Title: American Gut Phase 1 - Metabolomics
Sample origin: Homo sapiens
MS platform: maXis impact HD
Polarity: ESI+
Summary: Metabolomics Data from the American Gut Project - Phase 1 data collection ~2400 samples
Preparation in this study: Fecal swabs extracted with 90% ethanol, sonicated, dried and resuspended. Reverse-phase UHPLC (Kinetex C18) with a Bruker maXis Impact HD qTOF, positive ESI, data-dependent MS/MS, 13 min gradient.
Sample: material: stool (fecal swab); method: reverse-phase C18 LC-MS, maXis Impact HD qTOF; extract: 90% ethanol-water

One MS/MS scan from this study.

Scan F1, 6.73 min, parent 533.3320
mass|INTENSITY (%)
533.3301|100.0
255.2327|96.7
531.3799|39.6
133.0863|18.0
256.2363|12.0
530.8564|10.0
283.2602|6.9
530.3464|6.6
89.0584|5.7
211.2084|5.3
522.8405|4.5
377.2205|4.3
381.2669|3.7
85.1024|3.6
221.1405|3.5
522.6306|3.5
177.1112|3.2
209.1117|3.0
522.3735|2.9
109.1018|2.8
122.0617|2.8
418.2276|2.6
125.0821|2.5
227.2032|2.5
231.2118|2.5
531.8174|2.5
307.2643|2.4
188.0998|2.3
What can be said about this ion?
Best ion formula, uncertain: C27H49O10+. The call may need more than this one scan.
Assigned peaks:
- 133.0863 = C6H13O3+
- 255.2327 = C16H31O2+
- 533.3301 = C27H49O10+ precursor
